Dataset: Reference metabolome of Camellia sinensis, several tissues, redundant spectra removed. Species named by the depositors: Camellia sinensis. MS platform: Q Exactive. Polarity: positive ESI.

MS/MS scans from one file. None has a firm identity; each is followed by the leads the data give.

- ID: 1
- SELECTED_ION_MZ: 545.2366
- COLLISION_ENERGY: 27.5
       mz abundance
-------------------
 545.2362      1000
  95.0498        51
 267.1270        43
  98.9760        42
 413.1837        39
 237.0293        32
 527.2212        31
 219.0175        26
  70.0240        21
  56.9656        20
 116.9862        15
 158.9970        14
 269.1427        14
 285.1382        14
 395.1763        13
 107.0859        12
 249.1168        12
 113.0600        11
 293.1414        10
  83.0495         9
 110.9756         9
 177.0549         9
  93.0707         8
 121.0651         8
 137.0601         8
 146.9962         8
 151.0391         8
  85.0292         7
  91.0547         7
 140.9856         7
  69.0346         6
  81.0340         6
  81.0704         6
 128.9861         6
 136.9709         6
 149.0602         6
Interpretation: By mass alone: 137.0601 C8H9O2+, 121.0651 C8H9O+, 113.0600 C6H9O2+, 107.0859 C8H11+, 95.0498 C6H7O+, 93.0707 C7H9+, 91.0547 C7H7+, 85.0292 C4H5O2+, 83.0495 C5H7O+, 81.0704 C6H9+, 81.0340 C5H5O+.

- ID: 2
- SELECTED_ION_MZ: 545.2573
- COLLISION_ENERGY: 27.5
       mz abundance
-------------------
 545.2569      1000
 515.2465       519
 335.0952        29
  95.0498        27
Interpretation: Tentative composition C24H42NaO12+. (p = 0.51).
Fragment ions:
  95.0498 = C6H7O+
  335.0952 = C11H20NaO10+
  515.2465 = C23H40NaO11+
  545.2569 = precursor

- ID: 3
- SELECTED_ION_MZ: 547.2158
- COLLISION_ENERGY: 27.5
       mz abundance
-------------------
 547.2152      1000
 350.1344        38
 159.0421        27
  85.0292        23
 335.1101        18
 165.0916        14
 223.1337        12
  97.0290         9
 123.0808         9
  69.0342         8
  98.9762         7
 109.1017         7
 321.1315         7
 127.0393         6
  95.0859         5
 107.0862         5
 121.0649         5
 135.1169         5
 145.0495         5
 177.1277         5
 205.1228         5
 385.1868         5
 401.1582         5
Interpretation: Tentative composition C26H36NaO11+. (p = 0.79).
Structure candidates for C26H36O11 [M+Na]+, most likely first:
  Mascaroside, CC12CC(=O)c3occc3C1CCC13CC(CC(O)C21)C(O)(COC1OC(CO)C(O)C(O)C1O)C3O 13%
  none of these 87%
Fragment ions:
  69.0342 = C4H5O+
  85.0292 = C4H5O2+
  95.0859 = C7H11+
  97.0290 = C5H5O2+
  107.0862 = C8H11+
  109.1017 = C8H13+
  121.0649 = C8H9O+
  123.0808 = C8H11O+
  127.0393 = C6H7O3+
  135.1169 = C10H15+
  145.0495 = C6H9O4+
  159.0421 = C8H8NaO2+
  165.0916 = C10H13O2+
  177.1277 = C12H17O+
  205.1228 = C13H17O2+
  223.1337 = C13H19O3+
  321.1315 = C15H22NaO6+
  335.1101 = C15H20NaO7+
  350.1344 = C16H23NaO7+•
  385.1868 = C19H29O8+
  401.1582 = C20H26NaO7+
  547.2152 = precursor

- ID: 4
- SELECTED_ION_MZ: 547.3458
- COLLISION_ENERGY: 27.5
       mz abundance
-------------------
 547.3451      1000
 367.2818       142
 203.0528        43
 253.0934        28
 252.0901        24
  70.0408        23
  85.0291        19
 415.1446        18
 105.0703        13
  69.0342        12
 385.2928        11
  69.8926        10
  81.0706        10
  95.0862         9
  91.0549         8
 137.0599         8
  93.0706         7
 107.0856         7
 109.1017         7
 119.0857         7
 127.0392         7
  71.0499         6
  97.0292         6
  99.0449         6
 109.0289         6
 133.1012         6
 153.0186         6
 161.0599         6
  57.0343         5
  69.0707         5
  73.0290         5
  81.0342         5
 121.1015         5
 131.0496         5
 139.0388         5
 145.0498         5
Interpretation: Precursor loses C6H12O6 to 367.2818. By mass alone: 105.0703 C8H9+, 95.0862 C7H11+, 91.0549 C7H7+, 85.0291 C4H5O2+, 81.0706 C6H9+, 69.0342 C4H5O+. Formula candidates: C26H52NaO10+ (score 0.16, explains 85%).

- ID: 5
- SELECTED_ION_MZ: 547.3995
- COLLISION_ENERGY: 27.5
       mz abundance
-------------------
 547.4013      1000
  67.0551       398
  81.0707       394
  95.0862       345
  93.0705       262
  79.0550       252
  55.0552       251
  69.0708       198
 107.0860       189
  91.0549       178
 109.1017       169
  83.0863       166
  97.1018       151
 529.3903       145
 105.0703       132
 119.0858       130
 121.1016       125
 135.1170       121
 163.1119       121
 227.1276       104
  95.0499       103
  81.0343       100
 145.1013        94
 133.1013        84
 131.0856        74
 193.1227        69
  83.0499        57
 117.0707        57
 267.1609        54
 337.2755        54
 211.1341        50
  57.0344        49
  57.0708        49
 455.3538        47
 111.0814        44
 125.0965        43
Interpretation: Tentative composition C33H55O6+. (p = 0.85).
Fragment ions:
  55.0552 = C4H7+
  57.0344 = C3H5O+
  57.0708 = C4H9+
  67.0551 = C5H7+
  69.0708 = C5H9+
  79.0550 = C6H7+
  81.0343 = C5H5O+
  81.0707 = C6H9+
  83.0499 = C5H7O+
  83.0863 = C6H11+
  91.0549 = C7H7+
  93.0705 = C7H9+
  95.0499 = C6H7O+
  95.0862 = C7H11+
  97.1018 = C7H13+
  105.0703 = C8H9+
  107.0860 = C8H11+
  109.1017 = C8H13+
  111.0814 = C7H11O+
  117.0707 = C9H9+
  119.0858 = C9H11+
  121.1016 = C9H13+
  125.0965 = C8H13O+
  131.0856 = C10H11+
  133.1013 = C10H13+
  135.1170 = C10H15+
  145.1013 = C11H13+
  163.1119 = C11H15O+
  193.1227 = C12H17O2+
  211.1341 = C12H19O3+
  227.1276 = C12H19O4+
  337.2755 = C21H37O3+
  455.3538 = C30H47O3+
  529.3903 = C33H53O5+
  547.4013 = precursor

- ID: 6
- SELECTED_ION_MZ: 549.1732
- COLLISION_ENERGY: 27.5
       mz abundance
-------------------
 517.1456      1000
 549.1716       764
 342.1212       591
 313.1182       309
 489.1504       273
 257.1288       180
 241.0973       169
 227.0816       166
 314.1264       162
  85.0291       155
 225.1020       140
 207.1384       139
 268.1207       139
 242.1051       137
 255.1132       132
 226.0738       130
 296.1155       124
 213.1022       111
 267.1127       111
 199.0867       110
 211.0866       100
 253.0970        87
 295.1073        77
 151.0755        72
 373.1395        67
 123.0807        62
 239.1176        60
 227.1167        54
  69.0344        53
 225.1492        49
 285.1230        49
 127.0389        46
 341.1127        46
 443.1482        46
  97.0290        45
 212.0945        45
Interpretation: By mass alone: 123.0807 C8H11O+, 85.0291 C4H5O2+. Formula candidates: C25H29N2O12+ (score 0.10, explains 100%).

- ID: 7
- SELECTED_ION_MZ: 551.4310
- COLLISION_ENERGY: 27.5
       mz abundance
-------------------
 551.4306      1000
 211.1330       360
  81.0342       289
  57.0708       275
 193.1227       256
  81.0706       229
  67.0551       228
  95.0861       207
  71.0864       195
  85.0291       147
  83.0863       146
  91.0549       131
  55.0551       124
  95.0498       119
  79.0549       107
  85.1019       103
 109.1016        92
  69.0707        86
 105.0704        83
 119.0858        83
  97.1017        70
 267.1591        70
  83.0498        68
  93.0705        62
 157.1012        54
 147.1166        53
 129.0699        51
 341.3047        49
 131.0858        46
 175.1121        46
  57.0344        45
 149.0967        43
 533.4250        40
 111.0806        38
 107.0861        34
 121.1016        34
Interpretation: Tentative composition C33H59O6+.
Fragment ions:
  55.0551 = C4H7+
  57.0344 = C3H5O+
  57.0708 = C4H9+
  67.0551 = C5H7+
  69.0707 = C5H9+
  71.0864 = C5H11+
  79.0549 = C6H7+
  81.0342 = C5H5O+
  81.0706 = C6H9+
  83.0498 = C5H7O+
  83.0863 = C6H11+
  85.0291 = C4H5O2+
  85.1019 = C6H13+
  91.0549 = C7H7+
  93.0705 = C7H9+
  95.0498 = C6H7O+
  95.0861 = C7H11+
  97.1017 = C7H13+
  105.0704 = C8H9+
  107.0861 = C8H11+
  109.1016 = C8H13+
  111.0806 = C7H11O+
  119.0858 = C9H11+
  121.1016 = C9H13+
  129.0699 = C10H9+
  131.0858 = C10H11+
  147.1166 = C11H15+
  149.0967 = C10H13O+
  157.1012 = C12H13+
  175.1121 = C12H15O+
  193.1227 = C12H17O2+
  211.1330 = C12H19O3+
  267.1591 = C15H23O4+
  341.3047 = C21H41O3+
  551.4306 = precursor

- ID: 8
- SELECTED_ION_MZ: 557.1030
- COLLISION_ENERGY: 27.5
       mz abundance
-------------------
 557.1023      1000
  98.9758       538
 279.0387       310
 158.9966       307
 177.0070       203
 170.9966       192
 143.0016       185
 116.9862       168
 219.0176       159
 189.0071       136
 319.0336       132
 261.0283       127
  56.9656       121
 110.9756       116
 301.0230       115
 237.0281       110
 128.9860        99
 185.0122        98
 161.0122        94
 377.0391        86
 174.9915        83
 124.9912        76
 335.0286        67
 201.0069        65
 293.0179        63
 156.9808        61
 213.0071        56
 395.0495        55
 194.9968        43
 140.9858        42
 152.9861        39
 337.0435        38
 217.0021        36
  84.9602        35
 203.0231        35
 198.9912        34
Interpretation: Precursor loses C6H10O5 to 395.0495, C6H12O6 to 377.0391.
